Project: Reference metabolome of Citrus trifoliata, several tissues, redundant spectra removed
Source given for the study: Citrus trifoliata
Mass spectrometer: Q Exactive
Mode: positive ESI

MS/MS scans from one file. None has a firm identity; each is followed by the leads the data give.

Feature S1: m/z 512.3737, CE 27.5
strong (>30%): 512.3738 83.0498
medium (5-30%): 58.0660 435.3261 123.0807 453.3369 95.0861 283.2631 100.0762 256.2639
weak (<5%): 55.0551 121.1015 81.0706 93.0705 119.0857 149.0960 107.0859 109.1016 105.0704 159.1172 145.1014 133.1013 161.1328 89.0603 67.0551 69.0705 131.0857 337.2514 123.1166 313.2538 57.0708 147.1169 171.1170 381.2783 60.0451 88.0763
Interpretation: Best ion formula, uncertain: C32H50NO4+. (p = 0.78).
Peak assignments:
  55.0551: C4H7+
  57.0708: C4H9+
  67.0551: C5H7+
  69.0705: C5H9+
  81.0706: C6H9+
  83.0498: C5H7O+
  93.0705: C7H9+
  95.0861: C7H11+
  105.0704: C8H9+
  107.0859: C8H11+
  109.1016: C8H13+
  119.0857: C9H11+
  121.1015: C9H13+
  123.0807: C8H11O+
  123.1166: C9H15+
  131.0857: C10H11+
  133.1013: C10H13+
  145.1014: C11H13+
  147.1169: C11H15+
  149.0960: C10H13O+
  159.1172: C12H15+
  161.1328: C12H17+
  171.1170: C13H15+
  256.2639: C16H34NO+
  283.2631: C18H35O2+
  313.2538: C22H33O+ loss of C10H17NO3
  381.2783: C26H37O2+ loss of C6H13NO2
  435.3261: C30H43O2+ loss of C2H7NO2
  453.3369: C30H45O3+ loss of C2H5NO
  512.3738: precursor

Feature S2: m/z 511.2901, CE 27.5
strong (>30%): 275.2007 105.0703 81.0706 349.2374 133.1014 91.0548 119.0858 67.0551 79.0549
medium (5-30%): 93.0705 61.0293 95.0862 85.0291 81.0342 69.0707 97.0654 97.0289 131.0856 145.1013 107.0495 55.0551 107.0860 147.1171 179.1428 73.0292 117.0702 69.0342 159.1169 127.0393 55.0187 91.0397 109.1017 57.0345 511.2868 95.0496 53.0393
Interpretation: Best ion formula, uncertain: C27H43O9+. (p = 0.81).
Peak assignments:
  53.0393: C4H5+
  55.0187: C3H3O+
  55.0551: C4H7+
  57.0345: C3H5O+
  61.0293: C2H5O2+
  67.0551: C5H7+
  69.0342: C4H5O+
  69.0707: C5H9+
  73.0292: C3H5O2+
  79.0549: C6H7+
  81.0342: C5H5O+
  81.0706: C6H9+
  85.0291: C4H5O2+
  91.0397: C3H7O3+
  91.0548: C7H7+
  93.0705: C7H9+
  95.0496: C6H7O+
  95.0862: C7H11+
  97.0289: C5H5O2+
  97.0654: C6H9O+
  105.0703: C8H9+
  107.0495: C7H7O+
  107.0860: C8H11+
  109.1017: C8H13+
  117.0702: C9H9+
  119.0858: C9H11+
  127.0393: C6H7O3+
  131.0856: C10H11+
  133.1014: C10H13+
  145.1013: C11H13+
  147.1171: C11H15+
  159.1169: C12H15+
  179.1428: C12H19O+
  275.2007: C18H27O2+
  349.2374: C21H33O4+ loss of C6H10O5
  511.2868: precursor

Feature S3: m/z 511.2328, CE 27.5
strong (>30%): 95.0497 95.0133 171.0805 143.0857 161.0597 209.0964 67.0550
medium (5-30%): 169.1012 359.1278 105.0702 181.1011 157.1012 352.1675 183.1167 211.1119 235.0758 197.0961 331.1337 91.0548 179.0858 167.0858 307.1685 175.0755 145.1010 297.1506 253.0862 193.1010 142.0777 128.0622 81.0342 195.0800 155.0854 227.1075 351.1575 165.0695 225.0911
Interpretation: Best ion formula, uncertain: C29H35O8+. (p = 0.61).
Peak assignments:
  67.0550: C5H7+
  81.0342: C5H5O+
  91.0548: C7H7+
  95.0133: C5H3O2+
  95.0497: C6H7O+
  105.0702: C8H9+
  128.0622: C10H8+•
  142.0777: C11H10+•
  143.0857: C11H11+
  145.1010: C11H13+
  155.0854: C12H11+
  157.1012: C12H13+
  161.0597: C10H9O2+
  165.0695: C13H9+
  167.0858: C13H11+
  169.1012: C13H13+
  171.0805: C12H11O+
  175.0755: C11H11O2+
  179.0858: C14H11+
  181.1011: C14H13+
  183.1167: C14H15+
  193.1010: C15H13+
  195.0800: C14H11O+
  197.0961: C14H13O+
  209.0964: C15H13O+
  211.1119: C15H15O+
  225.0911: C15H13O2+
  227.1075: C15H15O2+
  235.0758: C16H11O2+
  253.0862: C16H13O3+
  331.1337: C22H19O3+ loss of C7H16O5
  352.1675: C22H24O4+•
